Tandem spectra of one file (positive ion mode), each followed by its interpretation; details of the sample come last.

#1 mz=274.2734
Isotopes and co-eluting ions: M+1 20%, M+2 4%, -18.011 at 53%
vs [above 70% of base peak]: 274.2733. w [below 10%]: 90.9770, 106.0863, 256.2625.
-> Composition C16H36NO2+; not identified further. This scan alone may not settle the call. Retention time: 442 s. CE 25.

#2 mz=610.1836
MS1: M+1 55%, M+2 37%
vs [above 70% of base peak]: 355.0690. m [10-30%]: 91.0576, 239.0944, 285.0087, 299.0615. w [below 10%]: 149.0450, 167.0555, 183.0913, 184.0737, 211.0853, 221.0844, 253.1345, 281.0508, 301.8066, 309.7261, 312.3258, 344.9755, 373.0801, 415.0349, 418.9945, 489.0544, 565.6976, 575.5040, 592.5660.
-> Likely siloxane background ion. Estimated probability 0.95. Retention time: 443 s. CE 25.

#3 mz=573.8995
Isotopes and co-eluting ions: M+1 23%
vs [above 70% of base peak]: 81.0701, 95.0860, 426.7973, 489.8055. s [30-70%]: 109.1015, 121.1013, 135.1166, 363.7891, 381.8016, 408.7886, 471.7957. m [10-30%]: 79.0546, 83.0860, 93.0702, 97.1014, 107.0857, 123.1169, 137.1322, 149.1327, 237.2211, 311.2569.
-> Fragments with one fitting formula: 149.1327 C11H17+, 137.1322 C10H17+, 135.1166 C10H15+, 123.1169 C9H15+, 121.1013 C9H13+, 109.1015 C8H13+, 107.0857 C8H11+, 97.1014 C7H13+, 95.0860 C7H11+, 93.0702 C7H9+, 83.0860 C6H11+, 81.0701 C6H9+, 79.0546 C6H7+. Retention time: 443 s. CE 25.

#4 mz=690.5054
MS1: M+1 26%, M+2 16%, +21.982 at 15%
vs [above 70% of base peak]: 184.0729 [C5H15NO4P+]. w [below 10%]: 86.0968, 690.5057 [C37H73NO8P+ precursor].
-> Likely formula C37H72NO8P ([M+H]+, ion C37H73NO8P+). Estimated probability 0.83. Retention time: 443 s. CE 25.

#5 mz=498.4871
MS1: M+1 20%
vs [above 70% of base peak]: 498.4868 [C31H64NO3+ precursor]. m [10-30%]: 242.2475 [C15H32NO+], 256.2634 [C16H34NO+], 283.2623. w [below 10%]: 90.9769, 158.9640, 162.0228, 224.9080, 226.9504, 228.2330 [C14H30NO+], 269.2469 [C17H33O2+], 297.2776, 326.8134, 338.8049.
-> Ion formula probably C31H64NO3+. Estimated probability 0.62. Retention time: 443 s. CE 25.

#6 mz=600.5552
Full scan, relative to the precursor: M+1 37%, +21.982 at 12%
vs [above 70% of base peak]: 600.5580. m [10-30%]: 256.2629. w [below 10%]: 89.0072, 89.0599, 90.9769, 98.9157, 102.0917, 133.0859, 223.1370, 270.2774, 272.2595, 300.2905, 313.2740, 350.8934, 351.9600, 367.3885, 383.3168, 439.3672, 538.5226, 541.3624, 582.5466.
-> Neutral losses: H2O to 582.5466. Fragments with one fitting formula: 133.0859 C6H13O3+, 102.0917 C5H12NO+, 89.0599 C4H9O2+. Often a marker: 133.0859 (polyethylene glycol unit), 89.0599 (polyethylene glycol unit); isomers are possible. Retention time: 444 s. CE 25.

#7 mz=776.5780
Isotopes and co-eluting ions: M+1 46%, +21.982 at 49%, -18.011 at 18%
vs [above 70% of base peak]: 184.0729 [C5H15NO4P+]. w [below 10%]: 86.0967, 146.9814, 185.0759, 593.4457, 717.4382, 758.5663.
-> Probably PC 34:1;O, C42H82NO9P, as [M+H]+. Estimated probability 0.74. Retention time: 444 s. CE 25.

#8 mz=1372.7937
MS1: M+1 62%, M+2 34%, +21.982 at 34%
vs [above 70% of base peak]: 204.0864 [C8H14NO5+]. s [30-70%]: 186.0757 [C8H12NO4+]. m [10-30%]: 126.0548 [C6H8NO2+], 264.2678, 274.0917 [C11H16NO7+], 366.1390 [C14H24NO10+], 518.4896 [C29H64N3O4+], 536.5036. w [below 10%]: 84.0451, 100.0383, 138.0552 [C7H8NO2+], 144.0656 [C6H10NO3+], 146.9819, 167.0328, 168.0648 [C8H10NO3+], 222.0962, 252.2700, 264.2973, 282.2744, 292.1019, 293.1170, 460.3075, 506.4937, 520.5074, 551.9830, 698.5529.
-> Ion formula probably C65H118N3O27+. Estimated probability 0.75. Retention time: 444 s. CE 25.

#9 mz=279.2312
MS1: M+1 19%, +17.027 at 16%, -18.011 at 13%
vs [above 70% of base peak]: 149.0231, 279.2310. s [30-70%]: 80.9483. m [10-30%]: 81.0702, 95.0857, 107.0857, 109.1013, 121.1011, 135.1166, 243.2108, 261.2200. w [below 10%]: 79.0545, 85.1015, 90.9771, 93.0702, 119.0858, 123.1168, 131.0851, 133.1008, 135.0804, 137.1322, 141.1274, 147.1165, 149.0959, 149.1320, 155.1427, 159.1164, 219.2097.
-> Composition C18H31O2+; not identified further. Retention time: 444 s. CE 25.

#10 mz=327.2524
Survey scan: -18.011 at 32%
vs [above 70% of base peak]: 327.2533 [C19H35O4+ precursor]. s [30-70%]: 95.0859 [C7H11+]. m [10-30%]: 81.0701 [C6H9+], 83.0857 [C6H11+], 89.0597, 97.1015 [C7H13+], 99.0805 [C6H11O+], 109.1014 [C8H13+], 111.1168 [C8H15+], 123.1164 [C9H15+], 127.1114 [C8H15O+], 133.0855, 133.1007 [C10H13+], 137.1322 [C10H17+], 207.2099, 217.1947 [C16H25+], 225.2199, 235.2054 [C16H27O+], 271.2262 [C16H31O3+]. w [below 10%]: 85.0650 [C5H9O+], 90.9769, 98.9841, 113.0962 [C7H13O+], 121.1009 [C9H13+], 123.0804 [C8H11O+], 129.0541 [C6H9O3+], 129.9872, 135.1165 [C10H15+].
-> Composition C19H35O4+; not identified further. This scan alone may not settle the call. Estimated probability 0.95. Retention time: 445 s. CE 25.

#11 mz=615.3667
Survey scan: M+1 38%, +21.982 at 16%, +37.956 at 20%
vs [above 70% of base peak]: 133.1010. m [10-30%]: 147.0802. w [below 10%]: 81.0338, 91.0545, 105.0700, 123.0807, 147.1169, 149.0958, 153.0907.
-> Ranked ion formulas (unconfirmed): C39H51O6+ 0.84. If right, neutral C39H50O6, [M+H]+. Assuming C39H51O6+: assigned ions: 147.0802 C10H11O+, 133.1010 C10H13+, 105.0700 C8H9+, 91.0545 C7H7+. Retention time: 445 s. CE 25.

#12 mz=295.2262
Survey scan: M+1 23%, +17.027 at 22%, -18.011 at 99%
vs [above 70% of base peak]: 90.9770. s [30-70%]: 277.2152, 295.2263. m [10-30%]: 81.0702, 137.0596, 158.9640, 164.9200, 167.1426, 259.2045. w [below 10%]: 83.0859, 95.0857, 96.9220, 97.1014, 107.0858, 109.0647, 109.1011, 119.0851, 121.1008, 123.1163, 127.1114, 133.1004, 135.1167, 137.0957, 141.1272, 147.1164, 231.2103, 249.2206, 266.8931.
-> Likely formula C18H30O3 ([M+H]+, ion C18H31O3+). Retention time: 446 s. CE 25.

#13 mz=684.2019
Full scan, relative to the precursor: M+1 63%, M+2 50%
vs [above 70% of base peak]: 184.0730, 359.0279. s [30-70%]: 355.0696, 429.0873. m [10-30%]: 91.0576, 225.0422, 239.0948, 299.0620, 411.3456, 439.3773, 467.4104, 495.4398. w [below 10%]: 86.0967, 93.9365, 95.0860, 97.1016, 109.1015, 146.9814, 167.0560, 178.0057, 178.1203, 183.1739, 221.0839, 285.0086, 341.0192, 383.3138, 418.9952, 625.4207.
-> Likely siloxane background ion. Estimated probability 0.95. Retention time: 446 s. CE 25.

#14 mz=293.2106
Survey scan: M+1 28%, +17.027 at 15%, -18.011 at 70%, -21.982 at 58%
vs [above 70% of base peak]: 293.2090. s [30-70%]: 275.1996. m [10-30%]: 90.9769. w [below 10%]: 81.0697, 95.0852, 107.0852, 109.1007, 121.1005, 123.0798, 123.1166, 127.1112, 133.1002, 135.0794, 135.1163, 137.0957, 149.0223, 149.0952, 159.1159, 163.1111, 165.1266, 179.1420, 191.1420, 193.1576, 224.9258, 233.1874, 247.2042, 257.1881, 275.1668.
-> Fragments with one fitting formula: 123.1166 C9H15+, 107.0852 C8H11+, 95.0852 C7H11+, 81.0697 C6H9+. Retention time: 446 s. CE 25.

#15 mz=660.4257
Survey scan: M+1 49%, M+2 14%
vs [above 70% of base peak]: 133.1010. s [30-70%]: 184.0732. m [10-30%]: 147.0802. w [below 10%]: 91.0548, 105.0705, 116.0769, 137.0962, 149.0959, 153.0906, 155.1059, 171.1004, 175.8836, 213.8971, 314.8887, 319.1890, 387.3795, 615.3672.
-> Fragments with one fitting formula: 149.0959 C10H13O+, 147.0802 C10H11O+, 133.1010 C10H13+. Retention time: 447 s. CE 25.

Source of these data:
Organism: Homo sapiens
Mass spectrometer: ABI Sciex 6600 TripleTOF
Strain: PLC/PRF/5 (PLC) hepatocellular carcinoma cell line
Material: Cultured cells
Genotype: circLARP2 knockout
Run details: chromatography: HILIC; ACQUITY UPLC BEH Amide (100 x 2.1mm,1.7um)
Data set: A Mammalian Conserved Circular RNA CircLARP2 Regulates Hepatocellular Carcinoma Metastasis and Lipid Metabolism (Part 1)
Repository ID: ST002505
